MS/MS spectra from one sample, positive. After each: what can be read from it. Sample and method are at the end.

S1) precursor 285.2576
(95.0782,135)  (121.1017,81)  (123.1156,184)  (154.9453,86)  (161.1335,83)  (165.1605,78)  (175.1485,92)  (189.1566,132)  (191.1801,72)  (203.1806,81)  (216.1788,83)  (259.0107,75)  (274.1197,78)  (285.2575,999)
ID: Best ion formula, uncertain: C21H33+. This scan alone may not settle the call. Retention 216 s.

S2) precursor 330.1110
(213.0875,6)  (248.0567,16)(C12H11ClN3O+ (loss of C4H6N2))  (253.1075,10)(C14H13N4O+ (loss of C2H4ClN))  (254.1125,7)  (262.0721,6)(C13H13ClN3O+ (loss of C3H4N2))  (289.0846,12)(C14H14ClN4O+ (loss of C2H3N))  (294.1345,12)(C16H16N5O+ (loss of HCl))  (295.1416,78)  (296.1453,10)  (330.1109,999)(precursor)
ID: Best ion formula, uncertain: C16H17ClN5O+. Estimated probability 0.63. Retention 183 s.

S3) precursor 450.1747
(124.0433,81)  (189.0437,169)  (274.1454,629)(C16H20NO3+)  (275.1440,222)(C20H19O+)  (276.1596,999)(C16H22NO3+)  (277.1589,104)(C20H21O+)  (293.1303,67)  (337.3238,76)  (357.0433,69)  (370.9688,67)  (389.2017,72)  (407.0535,76)  (435.2257,69)  (450.1770,673)(precursor)
ID: Likely formula C22H27NO9 ([M+H]+, ion C22H28NO9+). This scan alone may not settle the call. Estimated probability 0.73. Retention 174 s.
Chance of each structure for C22H27NO9 [M+H]+: O=C(O)C1OC(Oc2cc(C=CC=CC(=O)N3CCCCC3)ccc2O)C(O)C(O)C1O, p=20%; O=C(O)C1OC(Oc2ccc(C=CC=CC(=O)N3CCCCC3)cc2O)C(O)C(O)C1O (in silico), p=7%; something else, p=73%

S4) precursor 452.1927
(122.0269,51)  (154.1313,74)  (183.0224,45)  (247.0175,58)  (252.9960,51)  (274.1374,179)  (276.1579,999)(C16H22NO3+)  (277.1614,111)  (278.1750,919)(C16H24NO3+)  (279.1192,60)(C15H19O5+)  (279.1830,103)  (349.2349,56)  (381.0199,53)  (452.1952,55)
ID: Best ion formula, uncertain: C22H30NO9+. This scan alone may not settle the call. Estimated probability 0.75. Retention 175 s.

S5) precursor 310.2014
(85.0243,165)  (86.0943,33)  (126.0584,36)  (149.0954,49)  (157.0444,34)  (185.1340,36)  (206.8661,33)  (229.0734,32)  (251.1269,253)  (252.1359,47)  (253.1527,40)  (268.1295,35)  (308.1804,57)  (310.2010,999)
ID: Best ion formula, uncertain: C17H28NO4+. This scan alone may not settle the call. Retention 181 s.

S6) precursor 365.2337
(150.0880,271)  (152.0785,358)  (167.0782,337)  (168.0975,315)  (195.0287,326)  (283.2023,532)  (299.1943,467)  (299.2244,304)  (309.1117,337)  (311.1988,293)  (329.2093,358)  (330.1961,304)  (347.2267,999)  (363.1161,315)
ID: The ion is C21H33O5+. This scan alone may not settle the call. Retention 180 s.

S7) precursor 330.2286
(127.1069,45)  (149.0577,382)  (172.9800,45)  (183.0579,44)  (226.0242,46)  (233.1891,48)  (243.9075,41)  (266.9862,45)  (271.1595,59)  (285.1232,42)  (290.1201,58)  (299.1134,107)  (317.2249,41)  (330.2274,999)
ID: The ion is C17H32NO5+. This scan alone may not settle the call. Retention 180 s.

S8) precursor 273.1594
(84.0803,32)(C5H10N+)  (130.0635,32)(C9H8N+)  (144.0766,146)  (170.0386,43)  (194.1065,38)  (199.0573,43)  (210.1284,399)(C15H16N+ (loss of CH5NO2))  (211.1297,53)  (213.1420,41)  (227.1521,57)(C15H19N2+ (loss of CH2O2))  (230.9436,41)  (241.0559,49)  (269.1126,41)  (273.1591,999)(precursor)
ID: Best ion formula, uncertain: C16H21N2O2+. Estimated probability 0.54. Retention 180 s.

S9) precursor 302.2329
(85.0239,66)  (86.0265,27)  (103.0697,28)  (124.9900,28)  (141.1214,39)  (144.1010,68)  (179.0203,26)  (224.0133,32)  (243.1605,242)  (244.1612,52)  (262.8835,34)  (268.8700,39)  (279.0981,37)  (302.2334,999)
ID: Best ion formula, uncertain: C16H32NO4+. Retention 194 s.

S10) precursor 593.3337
(178.0580,62)  (180.1019,201)(C10H14NO2+)  (291.1641,76)(C11H23N4O5+)  (301.1577,102)(C22H21O+)  (303.1701,999)  (304.1746,319)  (337.1132,62)  (440.8253,97)  (468.2563,314)  (469.2552,99)(C28H37O6+)  (502.8592,86)  (521.9890,60)  (542.5391,60)  (593.3296,395)(precursor)
ID: Likely formula C33H44N4O6 ([M+H]+, ion C33H45N4O6+). Likely class: Tetrapyrroles and derivatives. Estimated probability 0.89. Retention 223 s.
Chance of each structure for C33H44N4O6 [M+H]+: Urobilinogen, CCC1=C(C)C(Cc2[nH]c(Cc3[nH]c(CC4NC(=O)C(C)=C4CC)c(C)c3CCC(=O)O)c(CCC(=O)O)c2C)NC1=O, p=47%; CCC1=C(C)C(Cc2[nH]c(Cc3[nH]c(CC4NC(=O)C(CC)=C4C)c(C)c3CCC(=O)O)c(CCC(=O)O)c2C)NC1=O, p=6%; CCC1=C(C)C(Cc2[nH]c(Cc3[nH]c(C=C4NC(=O)C(C)C4CC)c(C)c3CCC(=O)O)c(CCC(O)O)c2C)=NC1=O, p=4%; CCC1=C(C)C(Cc2[nH]c(Cc3[nH]c(C=C4NC(=O)C(C)C4CC)c(C)c3CCC(=O)O)c(CCC(=O)O)c2C)NC1=O, p=3%; something else, p=40%

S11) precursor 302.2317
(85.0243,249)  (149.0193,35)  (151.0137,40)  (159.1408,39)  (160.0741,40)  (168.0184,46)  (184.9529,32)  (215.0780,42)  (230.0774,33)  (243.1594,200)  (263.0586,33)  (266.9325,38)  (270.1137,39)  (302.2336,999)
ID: The ion is C16H32NO4+. This scan alone may not settle the call. Retention 195 s.

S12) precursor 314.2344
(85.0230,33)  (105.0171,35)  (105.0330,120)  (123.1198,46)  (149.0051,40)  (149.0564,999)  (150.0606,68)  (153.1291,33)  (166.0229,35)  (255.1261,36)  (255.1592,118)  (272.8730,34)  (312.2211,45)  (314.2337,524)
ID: The ion is C17H32NO4+. This scan alone may not settle the call. Retention 195 s.

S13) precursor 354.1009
(163.0735,71)(C10H11O2+)  (189.0535,455)(C11H9O3+)  (193.1226,89)(C12H17O2+)  (249.9398,80)  (251.7862,80)  (274.1443,999)(C16H20NO3+ (loss of SO3))  (275.1459,169)  (278.1324,89)  (281.9987,160)  (286.1402,86)  (295.1231,74)  (323.9401,86)  (327.0802,141)  (354.0991,940)(precursor)
ID: Likely formula C16H19NO6S ([M+H]+, ion C16H20NO6S+). This scan alone may not settle the call. Estimated probability 0.91. Retention 184 s.
Chance of each structure for C16H19NO6S [M+H]+: O=C(C=CC=Cc1ccc(OS(=O)(=O)O)c(O)c1)N1CCCCC1 (in silico), p=7%; O=C(C=CC=Cc1ccc(O)c(OS(=O)(=O)O)c1)N1CCCCC1 (in silico), p=7%; something else, p=86%

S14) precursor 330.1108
(213.0877,11)  (248.0567,18)(C12H11ClN3O+ (loss of C4H6N2))  (253.1068,18)(C14H13N4O+ (loss of C2H4ClN))  (254.1135,10)  (262.0718,7)(C13H13ClN3O+ (loss of C3H4N2))  (289.0837,17)(C14H14ClN4O+ (loss of C2H3N))  (294.1349,22)(C16H16N5O+ (loss of HCl))  (295.1411,97)  (296.1442,13)  (313.0841,7)(C16H14ClN4O+ (loss of NH3))  (330.1108,999)(precursor)
ID: Best ion formula, uncertain: C16H17ClN5O+. Estimated probability 0.63. Retention 182 s.

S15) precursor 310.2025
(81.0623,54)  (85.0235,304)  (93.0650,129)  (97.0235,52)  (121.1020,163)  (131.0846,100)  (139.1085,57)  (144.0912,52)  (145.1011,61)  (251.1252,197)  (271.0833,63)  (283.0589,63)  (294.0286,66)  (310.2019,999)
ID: Best ion formula, uncertain: C17H28NO4+. Retention 183 s.

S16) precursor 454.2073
(84.0732,32)  (179.1815,28)  (268.0429,25)  (276.1591,155)(C16H22NO3+)  (277.1652,29)  (278.1744,999)(C16H24NO3+)  (279.1776,240)  (280.1815,51)  (319.1339,21)  (362.7964,37)  (380.1066,22)  (395.0405,24)  (436.7939,21)  (454.2099,392)(precursor)
ID: Likely formula C22H31NO9 ([M+H]+, ion C22H32NO9+). This scan alone may not settle the call. Estimated probability 0.86. Retention 175 s.
Chance of each structure for C22H31NO9 [M+H]+: O=C(O)C1OC(Oc2cc(CCCCC(=O)N3CCCCC3)ccc2O)C(O)C(O)C1O (in silico), p=7%; O=C(O)C1OC(Oc2ccc(CCCCC(=O)N3CCCCC3)cc2O)C(O)C(O)C1O (in silico), p=7%; something else, p=86%

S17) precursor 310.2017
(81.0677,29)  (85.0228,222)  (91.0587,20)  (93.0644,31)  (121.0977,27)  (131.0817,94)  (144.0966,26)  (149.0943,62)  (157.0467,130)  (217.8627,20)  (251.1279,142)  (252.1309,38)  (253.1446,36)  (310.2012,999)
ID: The ion is C17H28NO4+. Retention 181 s.

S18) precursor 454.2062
(86.0925,61)  (141.0065,61)  (147.0468,55)  (200.9889,57)  (268.9680,51)  (276.1472,78)  (277.0349,67)  (278.1752,999)(C16H24NO3+)  (279.1695,172)  (337.0867,102)(C16H17O8+)  (376.3637,61)  (403.0246,55)  (436.0004,61)  (454.2069,233)(precursor)
ID: Likely formula C22H31NO9 ([M+H]+, ion C22H32NO9+). This scan alone may not settle the call. Estimated probability 0.89. Retention 176 s.
Chance of each structure for C22H31NO9 [M+H]+: O=C(O)C1OC(Oc2cc(CCCCC(=O)N3CCCCC3)ccc2O)C(O)C(O)C1O (in silico), p=7%; O=C(O)C1OC(Oc2ccc(CCCCC(=O)N3CCCCC3)cc2O)C(O)C(O)C1O (in silico), p=7%; something else, p=86%

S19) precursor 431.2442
(131.0797,56)  (134.0986,56)  (145.0963,52)  (146.1005,64)  (219.0157,52)  (237.0577,82)  (255.2091,999)(C19H27+)  (256.2132,161)  (264.0645,71)  (273.2358,69)  (350.9438,52)  (389.0486,75)  (411.2033,56)  (431.2382,702)(precursor)
ID: The ion is C25H35O6+. Likely class: Steroids and steroid derivatives. This scan alone may not settle the call. Estimated probability 0.95. Retention 206 s.
Chance of each structure for C25H38O8 [M+H-2H2O]+: Androsterone glucuronide, CC12CCC3C(CCC4CC(OC5OC(C(=O)O)C(O)C(O)C5O)CCC43C)C1CCC2=O, p=30%; something else, p=70%

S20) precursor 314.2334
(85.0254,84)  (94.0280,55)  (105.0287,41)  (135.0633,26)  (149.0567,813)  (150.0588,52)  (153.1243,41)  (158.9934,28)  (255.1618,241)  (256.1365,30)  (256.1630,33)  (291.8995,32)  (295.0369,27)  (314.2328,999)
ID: Best ion formula, uncertain: C17H32NO4+. This scan alone may not settle the call. Some main peaks are unassigned, so the spectrum may be mixed. Retention 201 s.

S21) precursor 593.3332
(98.9813,26)  (180.0999,515)  (182.1083,24)  (303.1710,999)  (304.1726,255)  (305.1823,104)  (312.2225,25)  (343.1702,48)(C24H23O2+)  (344.1655,31)  (445.0341,30)  (468.2451,146)(C26H34N3O5+)  (470.2751,25)  (530.9359,25)  (593.3383,214)
ID: Tentatively Urobilinogen, CCC1=C(C)C(Cc2[nH]c(Cc3[nH]c(CC4NC(=O)C(C)=C4CC)c(C)c3CCC(=O)O)c(CCC(=O)O)c2C)NC1=O (C33H44N4O6, [M+H]+). Likely class: Tetrapyrroles and derivatives. Estimated probability 0.69. Retention 227 s.
Chance of each structure for C33H44N4O6 [M+H]+: Urobilinogen, CCC1=C(C)C(Cc2[nH]c(Cc3[nH]c(CC4NC(=O)C(C)=C4CC)c(C)c3CCC(=O)O)c(CCC(=O)O)c2C)NC1=O, p=69%; CCC1=C(C)C(Cc2[nH]c(Cc3[nH]c(CC4NC(=O)C(CC)=C4C)c(C)c3CCC(=O)O)c(CCC(=O)O)c2C)NC1=O, p=6%; something else, p=25%

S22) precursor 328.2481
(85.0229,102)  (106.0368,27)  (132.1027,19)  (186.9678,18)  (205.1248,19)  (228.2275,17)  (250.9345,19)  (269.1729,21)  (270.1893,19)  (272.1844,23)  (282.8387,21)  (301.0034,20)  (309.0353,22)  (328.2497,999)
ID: The ion is C18H34NO4+. This scan alone may not settle the call. Retention 212 s.

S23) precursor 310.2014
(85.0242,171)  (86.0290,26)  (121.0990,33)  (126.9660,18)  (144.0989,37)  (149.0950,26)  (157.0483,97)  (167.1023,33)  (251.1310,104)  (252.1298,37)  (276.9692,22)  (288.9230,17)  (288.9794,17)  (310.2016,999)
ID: Best ion formula, uncertain: C17H28NO4+. Retention 182 s.

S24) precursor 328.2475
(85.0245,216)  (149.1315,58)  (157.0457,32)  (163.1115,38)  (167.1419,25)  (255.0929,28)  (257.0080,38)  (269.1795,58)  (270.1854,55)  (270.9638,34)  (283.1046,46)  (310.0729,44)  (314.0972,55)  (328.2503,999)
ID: The ion is C18H34NO4+. This scan alone may not settle the call. Retention 212 s.

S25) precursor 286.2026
(85.0241,152)  (86.0287,11)  (125.0369,13)  (125.0945,34)(C8H13O+)  (143.1032,12)  (144.1002,22)(C7H14NO2+)  (147.1108,12)  (216.0489,14)  (227.1280,147)(C12H19O4+ (loss of C3H9N))  (228.1286,22)  (240.1564,11)(C13H22NO3+ (loss of C2H6O))  (241.0450,13)  (258.0802,14)  (286.2017,999)(precursor)
ID: The ion is C15H28NO4+. Likely class: Fatty Acyls. Estimated probability 1.00. Retention 174 s.

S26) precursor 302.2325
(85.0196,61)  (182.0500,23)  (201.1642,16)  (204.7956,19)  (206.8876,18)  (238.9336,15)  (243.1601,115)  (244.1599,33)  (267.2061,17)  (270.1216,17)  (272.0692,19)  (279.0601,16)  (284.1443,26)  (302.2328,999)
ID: The ion is C16H32NO4+. This scan alone may not settle the call. Retention 196 s.

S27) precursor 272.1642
(88.0700,113)  (165.0683,58)  (166.0750,27)  (167.0837,999)(C13H11+)  (168.0878,184)  (183.0788,78)(C13H11O+ (loss of C4H11NO))  (272.1651,180)(precursor)
ID: The ion is C17H22NO2+. Likely class: Benzene and substituted derivatives. This scan alone may not settle the call. Estimated probability 0.96. Retention 191 s.

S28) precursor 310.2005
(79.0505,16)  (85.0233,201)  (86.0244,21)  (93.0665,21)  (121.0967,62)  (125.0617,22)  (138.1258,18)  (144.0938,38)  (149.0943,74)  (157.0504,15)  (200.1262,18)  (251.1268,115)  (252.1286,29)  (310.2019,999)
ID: The ion is C17H28NO4+. Retention 187 s.

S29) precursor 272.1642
(80.9426,22)  (88.0706,123)  (105.0304,41)  (141.0510,25)  (165.0646,25)  (165.1341,29)  (167.0843,999)(C13H11+)  (168.0883,64)  (183.0736,72)  (184.9206,21)  (218.0629,23)  (256.2090,25)  (272.1667,209)
ID: Best ion formula, uncertain: C17H22NO2+. This scan alone may not settle the call. Estimated probability 0.79. Retention 193 s.

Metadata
Sample origin: Homo sapiens
Acquired on: maXis
Clinical group: healthy
Material: urine
Dataset: DrugMetabolism
Accession: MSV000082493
